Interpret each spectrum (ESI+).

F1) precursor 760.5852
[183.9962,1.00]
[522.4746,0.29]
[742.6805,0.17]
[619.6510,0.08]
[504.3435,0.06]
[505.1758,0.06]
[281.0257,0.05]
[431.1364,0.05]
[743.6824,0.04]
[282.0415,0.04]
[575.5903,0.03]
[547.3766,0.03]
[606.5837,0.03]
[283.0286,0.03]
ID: The ion is C42H83NO8P+. This scan alone may not settle the call. Eluted at 36.9 min.

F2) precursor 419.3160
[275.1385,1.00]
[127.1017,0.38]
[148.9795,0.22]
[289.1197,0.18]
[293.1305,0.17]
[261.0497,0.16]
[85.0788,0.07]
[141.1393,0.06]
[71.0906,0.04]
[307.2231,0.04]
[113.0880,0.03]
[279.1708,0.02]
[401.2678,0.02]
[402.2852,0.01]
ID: Tentative composition C26H43O4+. This scan alone may not settle the call. Some main peaks are unassigned, so the spectrum may be mixed. Eluted at 36.9 min.

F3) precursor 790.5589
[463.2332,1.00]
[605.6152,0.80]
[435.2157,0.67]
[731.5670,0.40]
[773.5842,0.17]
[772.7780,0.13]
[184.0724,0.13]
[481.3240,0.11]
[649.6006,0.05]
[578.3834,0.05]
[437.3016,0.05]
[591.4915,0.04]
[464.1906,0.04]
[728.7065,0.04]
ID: Tentative composition C42H81NO10P+. Eluted at 37.0 min.
Annotated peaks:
578.3834: C29H57NO8P+
463.2332: C21H38NO8P+•
437.3016: C22H46O6P+
435.2157: C20H36O8P+
184.0724: C5H15NO4P+

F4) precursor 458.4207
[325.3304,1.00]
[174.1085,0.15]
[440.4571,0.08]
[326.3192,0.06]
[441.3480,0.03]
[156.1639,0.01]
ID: The ion is C27H56NO4+. This scan alone may not settle the call. Eluted at 37.0 min.

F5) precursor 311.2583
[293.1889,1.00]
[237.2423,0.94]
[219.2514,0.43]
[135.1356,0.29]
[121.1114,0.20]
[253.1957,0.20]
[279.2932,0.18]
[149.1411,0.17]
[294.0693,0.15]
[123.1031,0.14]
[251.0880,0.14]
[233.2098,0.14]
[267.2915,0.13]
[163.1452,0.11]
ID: The ion is C19H35O3+. This scan alone may not settle the call. Some main peaks are unassigned, so the spectrum may be mixed. Eluted at 37.0 min.

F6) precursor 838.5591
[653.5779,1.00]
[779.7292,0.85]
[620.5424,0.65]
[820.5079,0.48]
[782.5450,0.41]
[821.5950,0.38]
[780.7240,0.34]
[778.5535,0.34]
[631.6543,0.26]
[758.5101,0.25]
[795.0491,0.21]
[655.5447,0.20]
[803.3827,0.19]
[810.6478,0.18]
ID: Tentative composition C46H81NO10P+. Eluted at 37.1 min.

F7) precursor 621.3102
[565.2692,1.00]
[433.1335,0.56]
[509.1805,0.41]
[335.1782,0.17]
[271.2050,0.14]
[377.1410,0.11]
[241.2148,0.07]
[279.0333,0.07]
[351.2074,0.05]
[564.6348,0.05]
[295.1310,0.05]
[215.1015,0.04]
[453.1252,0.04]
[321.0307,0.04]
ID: The ion is C33H51O7P2+. This scan alone may not settle the call. Eluted at 37.1 min.

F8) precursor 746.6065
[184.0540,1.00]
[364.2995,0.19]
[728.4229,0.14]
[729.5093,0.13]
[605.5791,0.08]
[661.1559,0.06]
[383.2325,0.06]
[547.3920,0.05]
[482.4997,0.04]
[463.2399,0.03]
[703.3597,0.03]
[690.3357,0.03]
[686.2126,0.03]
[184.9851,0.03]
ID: Tentative composition C42H85NO7P+. Eluted at 37.2 min.

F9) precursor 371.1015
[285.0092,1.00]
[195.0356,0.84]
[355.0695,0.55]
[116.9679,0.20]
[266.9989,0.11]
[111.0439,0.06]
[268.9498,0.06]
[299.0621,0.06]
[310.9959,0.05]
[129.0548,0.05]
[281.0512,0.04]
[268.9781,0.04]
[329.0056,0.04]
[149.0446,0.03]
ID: Likely siloxane background ion. Eluted at 37.2 min.

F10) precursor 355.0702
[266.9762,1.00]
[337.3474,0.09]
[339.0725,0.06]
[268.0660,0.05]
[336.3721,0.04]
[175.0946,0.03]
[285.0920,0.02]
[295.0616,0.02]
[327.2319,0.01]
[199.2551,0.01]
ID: Likely siloxane background ion. This scan alone may not settle the call. Eluted at 37.2 min.

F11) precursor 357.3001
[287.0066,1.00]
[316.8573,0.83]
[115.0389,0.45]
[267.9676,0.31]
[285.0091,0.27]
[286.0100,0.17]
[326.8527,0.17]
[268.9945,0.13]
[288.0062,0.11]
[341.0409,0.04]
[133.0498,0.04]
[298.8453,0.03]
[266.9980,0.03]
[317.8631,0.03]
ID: Tentative composition C21H41O4+. This scan alone may not settle the call. Eluted at 37.2 min.

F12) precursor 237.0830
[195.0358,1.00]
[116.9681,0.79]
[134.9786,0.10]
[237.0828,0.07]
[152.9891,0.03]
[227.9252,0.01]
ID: Reads as calcium adduct ion (CaC8H21O3S+). Eluted at 37.2 min.

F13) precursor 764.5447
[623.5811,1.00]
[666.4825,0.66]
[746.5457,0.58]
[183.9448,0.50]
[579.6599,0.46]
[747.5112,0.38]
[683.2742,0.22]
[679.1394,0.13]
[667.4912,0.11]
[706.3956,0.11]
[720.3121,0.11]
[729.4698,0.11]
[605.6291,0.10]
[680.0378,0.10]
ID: Tentative composition C40H79NO10P+. This scan alone may not settle the call. Eluted at 37.3 min.

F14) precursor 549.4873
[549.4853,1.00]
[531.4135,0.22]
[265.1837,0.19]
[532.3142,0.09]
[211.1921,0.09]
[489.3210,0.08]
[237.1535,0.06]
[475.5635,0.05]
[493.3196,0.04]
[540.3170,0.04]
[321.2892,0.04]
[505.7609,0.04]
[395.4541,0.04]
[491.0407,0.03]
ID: The ion is C35H65O4+. This scan alone may not settle the call. Eluted at 37.4 min.

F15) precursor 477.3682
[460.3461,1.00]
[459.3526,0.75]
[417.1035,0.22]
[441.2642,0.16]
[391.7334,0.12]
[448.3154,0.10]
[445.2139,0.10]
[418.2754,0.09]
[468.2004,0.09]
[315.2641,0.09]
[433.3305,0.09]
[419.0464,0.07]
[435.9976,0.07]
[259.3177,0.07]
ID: Tentative composition C28H49N2O4+. Eluted at 37.4 min.

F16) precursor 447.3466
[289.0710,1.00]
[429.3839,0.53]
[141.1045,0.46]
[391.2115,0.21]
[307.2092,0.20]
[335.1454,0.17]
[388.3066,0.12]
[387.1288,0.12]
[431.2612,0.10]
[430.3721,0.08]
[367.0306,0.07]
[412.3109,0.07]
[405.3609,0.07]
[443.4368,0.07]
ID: Tentative composition C28H47O4+. This scan alone may not settle the call. Some main peaks are unassigned, so the spectrum may be mixed. Eluted at 37.5 min.

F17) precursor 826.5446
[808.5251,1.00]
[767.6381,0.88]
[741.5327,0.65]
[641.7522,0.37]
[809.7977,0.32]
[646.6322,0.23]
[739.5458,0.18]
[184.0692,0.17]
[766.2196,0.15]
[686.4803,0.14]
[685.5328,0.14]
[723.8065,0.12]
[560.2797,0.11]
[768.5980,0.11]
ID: The ion is C41H81NO13P+. Another ion of the same compound would help confirm this. Eluted at 37.7 min.

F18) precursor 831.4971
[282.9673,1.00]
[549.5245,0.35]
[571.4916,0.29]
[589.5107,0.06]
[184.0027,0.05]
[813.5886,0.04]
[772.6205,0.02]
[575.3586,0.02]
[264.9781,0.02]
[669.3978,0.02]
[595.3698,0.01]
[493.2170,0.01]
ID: The ion is C41H77NaO13P+. This scan alone may not settle the call. Eluted at 37.7 min.

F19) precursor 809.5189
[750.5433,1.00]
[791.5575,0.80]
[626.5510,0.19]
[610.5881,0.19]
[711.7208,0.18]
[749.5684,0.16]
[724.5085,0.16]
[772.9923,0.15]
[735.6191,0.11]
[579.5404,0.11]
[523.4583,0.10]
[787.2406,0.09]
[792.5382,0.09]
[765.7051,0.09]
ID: The ion is C41H78O13P+. Another ion of the same compound would help confirm this. Eluted at 37.7 min.

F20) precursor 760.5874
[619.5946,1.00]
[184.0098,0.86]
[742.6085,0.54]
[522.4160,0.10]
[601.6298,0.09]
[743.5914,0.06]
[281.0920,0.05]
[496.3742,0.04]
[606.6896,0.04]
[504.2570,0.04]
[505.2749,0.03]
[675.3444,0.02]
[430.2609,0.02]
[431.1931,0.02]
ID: Tentative composition C42H83NO8P+. This scan alone may not settle the call. Eluted at 37.9 min.

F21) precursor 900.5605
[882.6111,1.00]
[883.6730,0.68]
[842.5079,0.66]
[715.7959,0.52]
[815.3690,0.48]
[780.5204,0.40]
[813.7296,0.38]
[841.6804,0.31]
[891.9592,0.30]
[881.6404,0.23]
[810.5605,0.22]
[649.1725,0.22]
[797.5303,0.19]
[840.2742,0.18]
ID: Tentative composition C47H83NO13P+. Another ion of the same compound would help confirm this. Eluted at 38.0 min.

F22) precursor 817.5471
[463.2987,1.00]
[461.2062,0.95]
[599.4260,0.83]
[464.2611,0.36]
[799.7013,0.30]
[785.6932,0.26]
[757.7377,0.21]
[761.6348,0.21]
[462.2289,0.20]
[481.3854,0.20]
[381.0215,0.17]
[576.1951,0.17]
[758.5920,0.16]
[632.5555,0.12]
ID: Ion C48H73N4O7+, likely [M+NH4]+ of C48H69N3O7; structure open. Another ion of the same compound would help confirm this. Eluted at 38.0 min.
Annotated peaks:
481.3854: C24H53N2O7+
464.2611: C23H36N4O6+•
463.2987: C34H39O+
462.2289: C28H32NO5+
461.2062: C27H29N2O5+

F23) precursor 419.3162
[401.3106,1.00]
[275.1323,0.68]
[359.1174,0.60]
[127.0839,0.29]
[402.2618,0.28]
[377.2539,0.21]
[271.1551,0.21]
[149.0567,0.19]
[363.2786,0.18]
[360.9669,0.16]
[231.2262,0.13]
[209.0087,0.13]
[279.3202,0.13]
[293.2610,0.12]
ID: Tentative composition C26H43O4+. Eluted at 38.0 min.

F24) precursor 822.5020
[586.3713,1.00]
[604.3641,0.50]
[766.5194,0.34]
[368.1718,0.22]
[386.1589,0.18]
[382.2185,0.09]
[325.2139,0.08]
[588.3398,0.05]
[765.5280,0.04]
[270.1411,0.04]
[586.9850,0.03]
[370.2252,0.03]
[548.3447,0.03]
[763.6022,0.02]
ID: Ion C48H69N3NaO7+, likely [M+Na]+ of C48H69N3O7; structure open. This scan alone may not settle the call. Eluted at 38.1 min.
Annotated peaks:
604.3641: C37H50NO6+
588.3398: C33H47N3NaO5+
382.2185: C18H33NNaO6+
325.2139: C20H30NaO2+
Chance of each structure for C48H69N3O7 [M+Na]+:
CC(C)(C)c1cc(Cn2c(=O)n(Cc3cc(C(C)(C)C)c(O)c(C(C)(C)C)c3)c(=O)n(Cc3cc(C(C)(C)C)c(O)c(C(C)(C)CO)c3)c2=O)cc(C(C)(C)C)c1O (in silico): 5%
CC(C)(C)c1cc(Cn2c(=O)n(Cc3cc(C(C)(C)C)c(O)c(C(C)(C)C)c3)c(=O)n(C(O)c3cc(C(C)(C)C)c(O)c(C(C)(C)C)c3)c2=O)cc(C(C)(C)C)c1O (in silico): 3%
CC(C)(C)c1cc(Cn2c(=O)n(Cc3cc(C(C)(C)C)c(O)c(C(C)(C)C)c3)c(=O)n(Cc3cc(C(C)(C)C)c(O)c(C(C)(C)C)c3O)c2=O)cc(C(C)(C)C)c1O (in silico): 3%
not listed: 89%

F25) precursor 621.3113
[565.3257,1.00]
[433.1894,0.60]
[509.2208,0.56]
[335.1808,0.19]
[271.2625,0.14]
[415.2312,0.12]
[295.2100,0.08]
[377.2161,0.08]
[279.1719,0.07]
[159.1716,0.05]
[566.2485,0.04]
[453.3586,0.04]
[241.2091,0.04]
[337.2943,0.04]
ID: Ion C33H51O7P2+, likely [M+H]+ of C33H50O7P2; structure open. Class: Benzene and substituted derivatives. This scan alone may not settle the call. Eluted at 38.2 min.
Annotated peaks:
509.2208: C26H39O6P2+
433.1894: C20H35O6P2+
335.1808: C26H23+
279.1719: C13H28O4P+
271.2625: C17H35O2+
Chance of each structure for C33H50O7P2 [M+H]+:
CC(C)(C)c1ccc(OP2OCC3(CO2)COP(=O)(Oc2ccc(C(C)(C)C)cc2C(C)(C)C)OC3)c(C(C)(C)C)c1: 29%
CC(C)(C)c1ccc(OP2(=O)OCC3(CO2)COP(=O)(c2ccc(C(C)(C)C)cc2C(C)(C)C)OC3)c(C(C)(C)C)c1 (in silico): 3%
not listed: 68%

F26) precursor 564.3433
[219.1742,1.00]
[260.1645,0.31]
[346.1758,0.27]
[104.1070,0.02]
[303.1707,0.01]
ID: Tentative formulas, best first: C33H46N3O5+ (100% of fragment height). Eluted at 38.2 min.

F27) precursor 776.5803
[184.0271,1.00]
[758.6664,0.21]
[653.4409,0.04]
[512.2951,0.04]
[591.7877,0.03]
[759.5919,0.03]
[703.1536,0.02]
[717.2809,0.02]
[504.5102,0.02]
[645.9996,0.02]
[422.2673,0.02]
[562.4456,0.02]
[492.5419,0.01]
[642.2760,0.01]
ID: Tentative composition C42H83NO9P+. This scan alone may not settle the call. Eluted at 38.5 min.

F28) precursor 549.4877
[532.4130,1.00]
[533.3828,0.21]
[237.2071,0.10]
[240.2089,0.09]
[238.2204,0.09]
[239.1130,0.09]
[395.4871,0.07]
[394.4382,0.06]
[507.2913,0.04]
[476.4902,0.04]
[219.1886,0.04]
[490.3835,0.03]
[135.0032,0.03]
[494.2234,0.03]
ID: The ion is C35H65O4+. This scan alone may not settle the call. Some main peaks are unassigned, so the spectrum may be mixed. Eluted at 38.5 min.

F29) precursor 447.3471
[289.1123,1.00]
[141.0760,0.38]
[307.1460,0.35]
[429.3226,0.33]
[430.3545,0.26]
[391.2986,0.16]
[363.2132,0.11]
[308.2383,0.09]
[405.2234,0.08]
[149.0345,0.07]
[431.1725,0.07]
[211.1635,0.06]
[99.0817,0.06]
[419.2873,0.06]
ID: Tentative composition C28H47O4+. Some main peaks are unassigned, so the spectrum may be mixed. Eluted at 38.6 min.

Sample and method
Source: Homo sapiens
Instrument: LTQ Orbitrap Velos
Material: cultured lung cells, lipid extract
Method: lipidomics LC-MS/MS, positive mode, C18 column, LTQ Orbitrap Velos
Time: 0 h
Treatment: pandemic H1N1 influenza virus (Cal04)
Strain: Calu-3
Extract: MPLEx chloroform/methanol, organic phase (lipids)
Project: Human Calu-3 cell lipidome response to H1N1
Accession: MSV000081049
